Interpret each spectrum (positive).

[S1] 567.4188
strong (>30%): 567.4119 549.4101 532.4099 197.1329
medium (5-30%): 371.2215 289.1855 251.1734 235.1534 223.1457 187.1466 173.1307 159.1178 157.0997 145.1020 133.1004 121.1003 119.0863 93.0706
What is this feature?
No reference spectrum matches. Ranked ion formulas (unconfirmed): C31H60NaO7+, score 0.36; C35H60NaO2S+, score 0.08. Precursor loses H2O to 549.4101. Low-mass fragments fit 159.1178 C12H15+, 145.1020 C11H13+, 119.0863 C9H11+, 93.0706 C7H9+. Observed at 8.6 min.

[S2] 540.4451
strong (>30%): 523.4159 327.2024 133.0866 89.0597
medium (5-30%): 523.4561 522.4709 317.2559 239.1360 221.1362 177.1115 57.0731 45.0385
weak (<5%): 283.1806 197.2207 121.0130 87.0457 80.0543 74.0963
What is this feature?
Ion C28H62NO8+, likely [M+NH4]+ of C28H58O8; structure open. Confidence 0.85. Observed at 8.6 min.
Ranked candidates for C28H58O8 [M+NH4]+: CCCCCCCCCCCCCCOCCOCCOCCOCCOCCOCCOCCO (0.26) | CCCCCCCCCCCCC(C)OCCOCCOCCOCCOCCOCCOCCO (in silico) (0.06) | not listed (0.68)
Assigned peaks: 327.2024: C14H31O8+

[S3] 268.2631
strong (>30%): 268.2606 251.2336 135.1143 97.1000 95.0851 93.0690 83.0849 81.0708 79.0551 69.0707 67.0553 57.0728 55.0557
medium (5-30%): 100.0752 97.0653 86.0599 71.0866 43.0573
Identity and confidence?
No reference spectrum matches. No formula scored well. Low-mass fragments fit 97.0653 C6H9O+, 95.0851 C7H11+, 86.0599 C4H8NO+, 83.0849 C6H11+, 81.0708 C6H9+, 71.0866 C5H11+, 69.0707 C5H9+, 67.0553 C5H7+. Observed at 8.6 min.

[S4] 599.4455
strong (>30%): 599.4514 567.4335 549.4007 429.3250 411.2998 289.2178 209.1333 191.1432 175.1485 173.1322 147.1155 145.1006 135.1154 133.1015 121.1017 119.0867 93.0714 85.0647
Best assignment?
Best ion formula, uncertain: C41H59O3+. Confidence 0.83. Observed at 8.6 min.
Assigned peaks: 85.0647: C5H9O+ | 119.0867: C9H11+ | 121.1017: C9H13+ | 133.1015: C10H13+ | 145.1006: C11H13+ | 173.1322: C13H17+ | 175.1485: C13H19+ | 191.1432: C13H19O+ | 209.1333: C16H17+ | 289.2178: C19H29O2+ | 599.4514: C41H59O3+ precursor

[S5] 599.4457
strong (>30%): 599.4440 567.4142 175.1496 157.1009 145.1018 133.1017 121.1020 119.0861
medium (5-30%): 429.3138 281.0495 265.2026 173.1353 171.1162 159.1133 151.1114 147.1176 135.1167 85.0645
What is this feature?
Best ion formula, uncertain: C41H59O3+. Confidence 0.60. Observed at 8.6 min.
Assigned peaks: 85.0645: C5H9O+ | 119.0861: C9H11+ | 121.1020: C9H13+ | 133.1017: C10H13+ | 135.1167: C10H15+ | 145.1018: C11H13+ | 147.1176: C11H15+ | 151.1114: C10H15O+ | 157.1009: C12H13+ | 171.1162: C13H15+ | 429.3138: C31H41O+ | 599.4440: C41H59O3+ precursor

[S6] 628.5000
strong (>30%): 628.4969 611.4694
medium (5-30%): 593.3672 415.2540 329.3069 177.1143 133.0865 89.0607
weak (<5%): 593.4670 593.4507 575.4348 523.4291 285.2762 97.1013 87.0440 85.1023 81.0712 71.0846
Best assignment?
Ion C32H70NO10+, likely [M+NH4]+ of C32H66O10; structure open. A better scan would help confirm this. Confidence 0.90. Observed at 8.6 min.
Ranked candidates for C32H66O10 [M+NH4]+: CCCCCCCCCCCCCCOCCOCCOCCOCCOCCOCCOCCOCCOCCO (0.43) | not listed (0.57)
Assigned peaks: 71.0846: C5H11+ | 85.1023: C6H13+ | 87.0440: C4H7O2+ | 89.0607: C4H9O2+ | 97.1013: C7H13+ | 133.0865: C6H13O3+ | 177.1143: C11H15NO+• | 329.3069: C20H41O3+ | 415.2540: C18H39O10+ | 593.4670: C32H65O9+ (loss of H2O + NH3) | 628.4969: C32H70NO10+ precursor

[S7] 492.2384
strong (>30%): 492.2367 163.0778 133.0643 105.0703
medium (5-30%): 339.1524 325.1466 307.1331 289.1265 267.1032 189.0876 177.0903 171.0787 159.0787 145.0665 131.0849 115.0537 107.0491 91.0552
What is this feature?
The ion is C29H34NO6+. Confidence 0.99. Observed at 8.7 min.
Assigned peaks: 91.0552: C7H7+ | 105.0703: C8H9+ | 107.0491: C7H7O+ | 115.0537: C9H7+ | 131.0849: C10H11+ | 133.0643: C9H9O+ | 177.0903: C11H13O2+ | 267.1032: C17H15O3+ | 307.1331: C20H19O3+ | 325.1466: C23H19NO+• | 492.2367: C29H34NO6+ precursor

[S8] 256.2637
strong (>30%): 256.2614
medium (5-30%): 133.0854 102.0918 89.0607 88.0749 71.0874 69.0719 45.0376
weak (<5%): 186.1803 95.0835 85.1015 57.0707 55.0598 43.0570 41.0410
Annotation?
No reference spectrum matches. No formula scored well. Low-mass fragments fit 88.0749 C4H10NO+, 85.1015 C6H13+, 57.0707 C4H9+. Observed at 8.7 min.

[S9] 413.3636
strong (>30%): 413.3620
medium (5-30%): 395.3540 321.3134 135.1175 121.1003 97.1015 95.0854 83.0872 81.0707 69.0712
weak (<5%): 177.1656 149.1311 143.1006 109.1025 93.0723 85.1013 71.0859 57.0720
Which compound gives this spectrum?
Best ion formula, uncertain: C25H49O4+. Another ion of the same compound would help confirm this. Observed at 8.7 min.

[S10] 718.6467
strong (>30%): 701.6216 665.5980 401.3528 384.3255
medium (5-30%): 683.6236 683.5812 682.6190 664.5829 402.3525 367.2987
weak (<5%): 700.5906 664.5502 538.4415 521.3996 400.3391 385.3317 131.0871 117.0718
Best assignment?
Best ion formula, uncertain: C44H84N3O4+. Confidence 0.83. Observed at 8.7 min.
Ranked candidates for C44H80N2O4 [M+NH4]+: CCCCCCC(O)CCCCCCCCCCC(=O)NCc1cccc(CNC(=O)CCCCCCCCCCC(O)CCCCCC)c1 (0.30) | CCCCCCC(O)CCCCCCCCCCC(=O)NCc1ccc(CNC(=O)CCCCCCCCCCC(O)CCCCCC)cc1 (0.08) | not listed (0.62)
Assigned peaks: 384.3255: C26H42NO+ | 401.3528: C26H45N2O+ | 665.5980: C44H77N2O2+ (loss of 2 H2O + NH3) | 701.6216: C44H81N2O4+ (loss of NH3)

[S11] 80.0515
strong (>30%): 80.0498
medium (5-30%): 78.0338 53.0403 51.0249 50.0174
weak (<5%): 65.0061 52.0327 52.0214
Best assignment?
The ion is C5H6N+. Observed at 8.7 min.

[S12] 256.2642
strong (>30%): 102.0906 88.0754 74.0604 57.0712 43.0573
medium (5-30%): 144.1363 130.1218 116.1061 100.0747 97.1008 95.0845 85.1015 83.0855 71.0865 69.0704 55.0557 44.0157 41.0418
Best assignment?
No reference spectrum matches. No formula scored well. Low-mass fragments fit 97.1008 C7H13+, 88.0754 C4H10NO+, 85.1015 C6H13+, 83.0855 C6H11+, 74.0604 C3H8NO+, 71.0865 C5H11+, 69.0704 C5H9+. Observed at 8.7 min.

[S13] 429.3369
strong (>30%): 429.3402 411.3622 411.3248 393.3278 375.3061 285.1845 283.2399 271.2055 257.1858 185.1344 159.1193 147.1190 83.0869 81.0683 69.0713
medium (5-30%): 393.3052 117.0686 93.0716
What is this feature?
Best ion formula, uncertain: C28H45O3+. A better scan would help confirm this. Observed at 8.7 min.

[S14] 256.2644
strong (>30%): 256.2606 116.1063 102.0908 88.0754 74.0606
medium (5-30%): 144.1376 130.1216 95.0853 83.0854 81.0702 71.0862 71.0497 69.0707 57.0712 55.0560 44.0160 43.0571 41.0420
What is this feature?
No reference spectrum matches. Ranked ion formulas (unconfirmed): C16H34NO+, score 0.75. Top candidate: [M+H]+ of C16H33NO. Assuming C16H34NO+: fragments: 144.1376 C8H18NO+, 116.1063 C6H14NO+, 102.0908 C5H12NO+, 95.0853 C7H11+, 88.0754 C4H10NO+, 83.0854 C6H11+, 81.0702 C6H9+, 74.0606 C3H8NO+, 71.0862 C5H11+, 71.0497 C4H7O+, 69.0707 C5H9+. Observed at 8.7 min.

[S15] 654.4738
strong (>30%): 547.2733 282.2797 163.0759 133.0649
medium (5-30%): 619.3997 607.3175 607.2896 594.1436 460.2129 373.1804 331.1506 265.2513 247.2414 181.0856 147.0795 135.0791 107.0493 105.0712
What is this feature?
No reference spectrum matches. No formula scored well. Observed at 8.8 min.

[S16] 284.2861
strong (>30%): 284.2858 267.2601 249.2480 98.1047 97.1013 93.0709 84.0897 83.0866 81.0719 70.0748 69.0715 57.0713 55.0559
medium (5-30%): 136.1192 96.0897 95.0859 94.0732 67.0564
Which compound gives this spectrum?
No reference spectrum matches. No formula scored well. Precursor loses NH3 to 267.2601. Low-mass fragments fit 83.0866 C6H11+. Observed at 8.8 min.

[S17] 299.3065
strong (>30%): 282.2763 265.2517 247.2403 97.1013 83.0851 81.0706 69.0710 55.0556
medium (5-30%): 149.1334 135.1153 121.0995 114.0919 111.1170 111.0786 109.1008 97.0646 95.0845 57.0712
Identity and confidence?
The ion is C18H39N2O+. A better scan would help confirm this. Observed at 8.8 min.

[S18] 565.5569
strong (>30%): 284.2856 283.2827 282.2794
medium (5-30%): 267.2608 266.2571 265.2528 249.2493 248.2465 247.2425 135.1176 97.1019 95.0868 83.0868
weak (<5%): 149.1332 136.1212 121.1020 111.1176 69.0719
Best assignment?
Best ion formula, uncertain: C36H71N2O2+. What was isolated is the M+2 isotope of that ion. Observed at 8.8 min.

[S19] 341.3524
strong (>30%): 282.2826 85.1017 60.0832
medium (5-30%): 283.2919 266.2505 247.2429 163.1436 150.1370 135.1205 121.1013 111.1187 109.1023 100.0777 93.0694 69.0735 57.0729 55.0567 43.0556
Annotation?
Ion C21H45N2O+, likely [M+H]+ of C21H44N2O; structure open. Some main peaks are unassigned, so the spectrum may be mixed. Observed at 8.8 min.

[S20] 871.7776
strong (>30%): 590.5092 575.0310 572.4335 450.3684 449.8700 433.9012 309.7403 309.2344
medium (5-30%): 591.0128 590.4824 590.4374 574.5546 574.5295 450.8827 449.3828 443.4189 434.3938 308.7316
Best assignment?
Best ion formula, uncertain: C56H103O6+. A better scan would help confirm this. Some main peaks are unassigned, so the spectrum may be mixed. Observed at 8.8 min.

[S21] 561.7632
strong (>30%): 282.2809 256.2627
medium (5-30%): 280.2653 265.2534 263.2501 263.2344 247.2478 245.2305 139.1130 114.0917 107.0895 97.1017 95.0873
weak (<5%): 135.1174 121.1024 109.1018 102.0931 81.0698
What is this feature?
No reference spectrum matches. No formula scored well. Low-mass fragments fit 139.1130 C9H15O+, 97.1017 C7H13+. Observed at 8.8 min.

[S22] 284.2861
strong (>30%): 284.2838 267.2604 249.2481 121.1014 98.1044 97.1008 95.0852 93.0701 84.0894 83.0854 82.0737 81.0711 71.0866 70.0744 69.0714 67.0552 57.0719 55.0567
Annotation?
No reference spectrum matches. No formula scored well. Precursor loses NH3 to 267.2604. Low-mass fragments fit 83.0854 C6H11+, 81.0711 C6H9+, 71.0866 C5H11+, 67.0552 C5H7+. Observed at 8.8 min.

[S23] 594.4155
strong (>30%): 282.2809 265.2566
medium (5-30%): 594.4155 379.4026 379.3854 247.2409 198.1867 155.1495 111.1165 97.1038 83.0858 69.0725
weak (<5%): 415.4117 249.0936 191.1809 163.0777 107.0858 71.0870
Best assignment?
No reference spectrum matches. No formula scored well. Low-mass fragments fit 111.1165 C8H15+, 83.0858 C6H11+. Observed at 8.8 min.

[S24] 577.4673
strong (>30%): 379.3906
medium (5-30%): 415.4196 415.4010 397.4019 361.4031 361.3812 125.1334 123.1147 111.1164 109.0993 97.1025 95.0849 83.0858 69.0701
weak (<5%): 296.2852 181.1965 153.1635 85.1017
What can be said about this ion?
The ion is C32H65O8+. Another ion of the same compound would help confirm this. Observed at 8.8 min.

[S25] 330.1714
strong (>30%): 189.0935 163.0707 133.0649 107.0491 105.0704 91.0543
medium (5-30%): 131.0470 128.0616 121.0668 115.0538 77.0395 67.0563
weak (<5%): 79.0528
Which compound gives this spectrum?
[M+NH4]+ of C19H20O4; a weak lead is c1cc(OCC2CO2)ccc1Cc1ccc(OCC2CO2)cc1 or something close to it. Confidence 0.55. Observed at 8.9 min.
Ranked candidates for C19H20O4 [M+NH4]+: c1cc(OCC2CO2)ccc1Cc1ccc(OCC2CO2)cc1 (0.29) | c1ccc(OCC2CO2)c(Cc2ccccc2OCC2CO2)c1 (0.12) | c1ccc(OCC2CO2)c(Cc2ccc(OCC3CO3)cc2)c1 (0.07) | not listed (0.52)
Assigned peaks: 77.0395: C6H5+ | 91.0543: C7H7+ | 105.0704: C8H9+ | 107.0491: C7H7O+ | 115.0538: C9H7+ | 128.0616: C10H8+• | 133.0649: C9H9O+

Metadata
Source given for the study: unidentified soil organisms
Acquired on: TripleTOF 5600
Material: soil
Method: positive mode, TripleTOF 5600
Data set: Nitrogen deposition soil samples
